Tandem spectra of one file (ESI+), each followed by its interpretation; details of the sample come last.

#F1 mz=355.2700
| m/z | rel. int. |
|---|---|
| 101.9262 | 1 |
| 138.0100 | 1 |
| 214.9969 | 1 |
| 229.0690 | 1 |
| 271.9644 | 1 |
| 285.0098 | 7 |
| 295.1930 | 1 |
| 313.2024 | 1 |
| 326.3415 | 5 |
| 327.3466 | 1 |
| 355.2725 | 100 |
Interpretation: Likely siloxane background ion. (p = 0.95). Observed at 26.8 min.

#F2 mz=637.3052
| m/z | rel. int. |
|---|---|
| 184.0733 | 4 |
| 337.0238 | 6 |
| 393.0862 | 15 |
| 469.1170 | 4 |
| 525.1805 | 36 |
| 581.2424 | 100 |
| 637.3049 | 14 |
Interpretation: Ranked ion formulas (unconfirmed): C29H49O15+ (93% of fragment height). Top candidate: [M+H]+ of C29H48O15. Assuming C29H49O15+: peaks explained: 581.2424 C25H41O15+, 525.1805 C21H33O15+, 393.0862 C11H21O15+, 337.0238 C7H13O15+. Mass differences fit C4H8 to 581.2424. Observed at 26.9 min.

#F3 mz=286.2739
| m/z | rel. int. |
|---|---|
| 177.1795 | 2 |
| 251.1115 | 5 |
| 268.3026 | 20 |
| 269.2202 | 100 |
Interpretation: Tentative composition C17H36NO2+. Much of the strong signal is not assigned to this ion. Observed at 27.2 min.

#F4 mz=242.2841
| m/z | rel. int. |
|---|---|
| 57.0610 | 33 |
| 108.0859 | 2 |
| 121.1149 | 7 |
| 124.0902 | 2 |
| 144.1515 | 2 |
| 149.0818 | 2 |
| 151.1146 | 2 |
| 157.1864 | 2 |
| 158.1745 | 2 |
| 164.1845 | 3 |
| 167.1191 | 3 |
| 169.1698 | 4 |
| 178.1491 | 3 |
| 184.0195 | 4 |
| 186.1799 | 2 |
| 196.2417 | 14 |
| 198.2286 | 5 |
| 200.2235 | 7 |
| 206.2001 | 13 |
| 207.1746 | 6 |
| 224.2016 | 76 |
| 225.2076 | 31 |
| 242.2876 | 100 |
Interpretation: Mass differences fit C2H6O to 196.2417. Observed at 26.8 min.

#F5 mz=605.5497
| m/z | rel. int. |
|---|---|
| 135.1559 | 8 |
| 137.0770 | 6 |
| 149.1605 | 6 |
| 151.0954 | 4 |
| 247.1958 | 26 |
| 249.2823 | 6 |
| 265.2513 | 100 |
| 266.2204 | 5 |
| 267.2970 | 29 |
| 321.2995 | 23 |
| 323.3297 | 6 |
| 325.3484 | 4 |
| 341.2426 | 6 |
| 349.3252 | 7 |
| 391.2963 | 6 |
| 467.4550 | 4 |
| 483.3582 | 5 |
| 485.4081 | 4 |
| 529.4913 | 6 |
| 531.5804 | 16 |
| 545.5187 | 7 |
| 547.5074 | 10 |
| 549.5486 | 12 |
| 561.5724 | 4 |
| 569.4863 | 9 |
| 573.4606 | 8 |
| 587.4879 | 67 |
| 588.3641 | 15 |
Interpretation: Tentative composition C39H73O4+. Observed at 26.8 min.

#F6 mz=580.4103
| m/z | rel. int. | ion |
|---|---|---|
| 106.0499 | 2 |  |
| 117.0699 | 2 |  |
| 149.0959 | 2 |  |
| 291.1939 | 13 |  |
| 301.2110 | 7 | C15H29N2O4+ |
| 356.2324 | 3 |  |
| 375.2512 | 8 |  |
| 376.2594 | 25 | C21H34N3O3+ |
| 412.2957 | 17 | C25H38N3O2+ |
| 440.2907 | 42 | C26H38N3O3+ |
| 469.2686 | 5 |  |
| 496.3528 | 100 | C30H46N3O3+ |
| 524.3481 | 24 | C31H46N3O4+ |
| 534.2922 | 4 |  |
| 580.4108 | 20 | C35H54N3O4+ precursor |
Interpretation: Tentative composition C35H54N3O4+. (p = 0.61). Observed at 27.2 min.

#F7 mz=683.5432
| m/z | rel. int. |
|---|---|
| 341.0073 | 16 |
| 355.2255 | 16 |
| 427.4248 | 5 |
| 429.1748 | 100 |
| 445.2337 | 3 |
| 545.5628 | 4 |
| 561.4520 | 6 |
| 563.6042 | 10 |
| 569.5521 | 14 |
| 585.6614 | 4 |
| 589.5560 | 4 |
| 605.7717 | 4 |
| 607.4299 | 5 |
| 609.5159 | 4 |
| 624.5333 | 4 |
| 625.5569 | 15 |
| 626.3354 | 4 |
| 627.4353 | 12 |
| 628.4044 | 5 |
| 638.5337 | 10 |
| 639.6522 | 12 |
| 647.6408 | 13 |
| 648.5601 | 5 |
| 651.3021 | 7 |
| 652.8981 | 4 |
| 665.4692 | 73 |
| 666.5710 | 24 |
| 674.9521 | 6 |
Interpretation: Tentative composition C38H76NaO8+. This ion alone may not settle the call. Much of the strong signal is not assigned to this ion. Observed at 26.7 min.

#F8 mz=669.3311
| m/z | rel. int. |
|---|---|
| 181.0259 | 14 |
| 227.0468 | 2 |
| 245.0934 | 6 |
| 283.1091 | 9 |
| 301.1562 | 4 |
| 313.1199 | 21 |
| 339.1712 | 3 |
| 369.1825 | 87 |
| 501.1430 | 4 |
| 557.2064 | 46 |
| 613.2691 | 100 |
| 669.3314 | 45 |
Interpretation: Ranked ion formulas (unconfirmed): C41H46N2NaO5+ (100% of fragment height). Mass differences fit C4H8 to 613.2691. Observed at 27.1 min.

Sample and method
Sample origin: Homo sapiens
Instrument: LTQ Orbitrap Velos
Preparation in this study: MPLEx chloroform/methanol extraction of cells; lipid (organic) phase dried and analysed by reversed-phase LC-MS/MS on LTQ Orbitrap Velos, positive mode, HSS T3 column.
Sample metadata: time: 12 h; treatment: icMERS-CoV infection; method: lipidomics, positive mode, LC-MS/MS, LTQ Orbitrap Velos; extract: MPLEx chloroform/methanol, lipid phase; material: primary human airway epithelial cells
Project: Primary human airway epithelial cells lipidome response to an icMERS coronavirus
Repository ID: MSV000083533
